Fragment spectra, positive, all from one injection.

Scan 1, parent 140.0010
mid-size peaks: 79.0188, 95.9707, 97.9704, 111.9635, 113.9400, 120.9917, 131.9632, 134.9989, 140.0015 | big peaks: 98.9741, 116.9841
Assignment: Reads as inorganic or metal-containing ion. Confidence 0.80. Elutes at 1.2 min.

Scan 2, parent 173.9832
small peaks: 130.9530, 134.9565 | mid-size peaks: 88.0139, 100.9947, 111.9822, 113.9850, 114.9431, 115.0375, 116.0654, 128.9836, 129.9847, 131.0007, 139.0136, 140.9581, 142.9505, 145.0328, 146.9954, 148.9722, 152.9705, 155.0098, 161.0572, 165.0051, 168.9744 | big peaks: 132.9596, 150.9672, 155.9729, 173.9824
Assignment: Reads as inorganic or metal-containing ion. Confidence 0.80. Elutes at 1.3 min.

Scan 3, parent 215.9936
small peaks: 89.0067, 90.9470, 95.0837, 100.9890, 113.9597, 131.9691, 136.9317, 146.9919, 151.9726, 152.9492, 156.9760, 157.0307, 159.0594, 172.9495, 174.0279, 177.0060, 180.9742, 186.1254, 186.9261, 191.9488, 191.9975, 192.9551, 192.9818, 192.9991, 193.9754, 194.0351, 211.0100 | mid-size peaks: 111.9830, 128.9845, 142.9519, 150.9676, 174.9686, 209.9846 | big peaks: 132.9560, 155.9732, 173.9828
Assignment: Reads as inorganic or metal-containing ion. Confidence 0.80. Elutes at 1.6 min.

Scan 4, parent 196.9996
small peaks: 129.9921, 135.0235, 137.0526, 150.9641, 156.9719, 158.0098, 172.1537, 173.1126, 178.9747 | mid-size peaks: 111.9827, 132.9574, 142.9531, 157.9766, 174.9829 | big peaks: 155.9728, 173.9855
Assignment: Reads as inorganic or metal-containing ion. Confidence 0.80. Elutes at 1.7 min.

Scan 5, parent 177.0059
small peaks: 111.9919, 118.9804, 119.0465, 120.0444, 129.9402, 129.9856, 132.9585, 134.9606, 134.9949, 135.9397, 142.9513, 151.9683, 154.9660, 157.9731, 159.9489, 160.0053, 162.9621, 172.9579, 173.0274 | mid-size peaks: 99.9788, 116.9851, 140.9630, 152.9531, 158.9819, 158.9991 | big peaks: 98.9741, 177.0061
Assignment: Reads as inorganic or metal-containing ion. Confidence 0.80. Elutes at 1.7 min.

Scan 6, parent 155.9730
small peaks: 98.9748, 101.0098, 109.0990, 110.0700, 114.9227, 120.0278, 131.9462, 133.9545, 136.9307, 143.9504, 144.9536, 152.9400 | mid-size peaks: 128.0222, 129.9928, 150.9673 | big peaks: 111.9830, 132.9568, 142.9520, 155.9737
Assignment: Reads as inorganic or metal-containing ion. Confidence 0.80. Elutes at 1.6 min.

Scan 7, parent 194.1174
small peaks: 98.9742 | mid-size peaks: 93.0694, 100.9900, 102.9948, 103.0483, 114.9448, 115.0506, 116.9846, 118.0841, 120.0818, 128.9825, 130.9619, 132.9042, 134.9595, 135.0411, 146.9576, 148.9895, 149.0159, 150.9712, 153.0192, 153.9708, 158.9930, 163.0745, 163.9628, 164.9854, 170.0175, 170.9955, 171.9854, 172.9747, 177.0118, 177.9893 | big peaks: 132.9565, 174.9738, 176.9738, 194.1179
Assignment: Precursor loses CH5N to 163.0745. Ion formula probably C11H16NO2+. Much of the strong signal is not assigned to this ion. Elutes at 1.7 min.

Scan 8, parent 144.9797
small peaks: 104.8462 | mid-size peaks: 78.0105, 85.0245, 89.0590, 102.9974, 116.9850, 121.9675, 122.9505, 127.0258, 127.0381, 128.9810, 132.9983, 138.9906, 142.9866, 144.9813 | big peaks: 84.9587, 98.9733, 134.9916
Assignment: Reads as inorganic or metal-containing ion. Confidence 0.80. Elutes at 1.7 min.

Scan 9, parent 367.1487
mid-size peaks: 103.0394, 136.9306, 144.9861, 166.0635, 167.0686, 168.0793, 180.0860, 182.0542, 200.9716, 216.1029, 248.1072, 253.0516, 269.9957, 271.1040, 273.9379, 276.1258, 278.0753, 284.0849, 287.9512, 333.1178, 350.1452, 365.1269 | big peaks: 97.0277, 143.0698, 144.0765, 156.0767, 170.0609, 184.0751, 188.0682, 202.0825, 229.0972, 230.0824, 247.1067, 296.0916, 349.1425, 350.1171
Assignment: Possibly a dimer of the ion at 184.0751. No confident formula. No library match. Elutes at 1.3 min.

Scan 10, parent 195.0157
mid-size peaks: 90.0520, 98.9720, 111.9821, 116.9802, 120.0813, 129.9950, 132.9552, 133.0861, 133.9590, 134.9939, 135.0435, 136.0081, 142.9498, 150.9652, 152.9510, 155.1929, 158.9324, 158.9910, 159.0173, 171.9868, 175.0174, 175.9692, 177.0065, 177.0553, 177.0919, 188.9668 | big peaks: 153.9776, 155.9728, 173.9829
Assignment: Reads as inorganic or metal-containing ion. Confidence 0.80. Elutes at 1.6 min.

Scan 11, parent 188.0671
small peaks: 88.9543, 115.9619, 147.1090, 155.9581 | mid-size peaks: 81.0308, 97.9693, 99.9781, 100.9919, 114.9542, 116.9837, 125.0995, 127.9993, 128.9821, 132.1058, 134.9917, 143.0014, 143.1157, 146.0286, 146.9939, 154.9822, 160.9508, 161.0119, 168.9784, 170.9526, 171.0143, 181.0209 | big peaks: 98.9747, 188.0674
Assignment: Ion formula probably C9H11NNaO2+. Another ion of the same compound would help confirm this. Much of the strong signal is not assigned to this ion. Elutes at 1.2 min.

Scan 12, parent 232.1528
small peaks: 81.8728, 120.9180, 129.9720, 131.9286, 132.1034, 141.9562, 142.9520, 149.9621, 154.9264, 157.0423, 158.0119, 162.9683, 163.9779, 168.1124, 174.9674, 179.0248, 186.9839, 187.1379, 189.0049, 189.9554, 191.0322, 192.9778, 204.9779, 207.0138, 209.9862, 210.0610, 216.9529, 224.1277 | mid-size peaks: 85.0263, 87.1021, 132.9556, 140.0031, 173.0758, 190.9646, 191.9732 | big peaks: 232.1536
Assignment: Ion formula C11H22NO4+; adduct and structure open. A better scan would help confirm this. Elutes at 1.4 min.

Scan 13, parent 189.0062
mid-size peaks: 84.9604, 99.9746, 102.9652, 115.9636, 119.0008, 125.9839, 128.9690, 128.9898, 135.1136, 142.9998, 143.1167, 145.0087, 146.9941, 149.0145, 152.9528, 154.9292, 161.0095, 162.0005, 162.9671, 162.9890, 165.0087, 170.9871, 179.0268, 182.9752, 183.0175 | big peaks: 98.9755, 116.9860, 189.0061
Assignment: Precursor loses CH2O2 to 142.9998. Ion formula probably C6H6ClN2O3+. A better scan would help confirm this. Elutes at 1.5 min.

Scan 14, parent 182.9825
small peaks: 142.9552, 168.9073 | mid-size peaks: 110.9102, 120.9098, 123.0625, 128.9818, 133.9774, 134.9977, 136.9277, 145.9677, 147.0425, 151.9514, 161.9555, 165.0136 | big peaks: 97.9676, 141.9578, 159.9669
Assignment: Reads as inorganic or metal-containing ion. Confidence 0.80. Elutes at 1.4 min.

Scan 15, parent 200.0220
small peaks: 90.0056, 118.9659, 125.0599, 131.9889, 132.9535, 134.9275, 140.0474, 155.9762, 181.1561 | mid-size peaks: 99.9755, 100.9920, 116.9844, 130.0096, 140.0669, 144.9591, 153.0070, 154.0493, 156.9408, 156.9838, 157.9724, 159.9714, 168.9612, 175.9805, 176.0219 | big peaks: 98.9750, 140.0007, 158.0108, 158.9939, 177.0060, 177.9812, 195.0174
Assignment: Reads as calcium adduct ion (CaC6H10NO4+). Confidence 0.97. Elutes at 1.3 min.

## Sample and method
Species: Mus musculus
Instrument: maXis
Sample: health: autism spectrum disorder model
Data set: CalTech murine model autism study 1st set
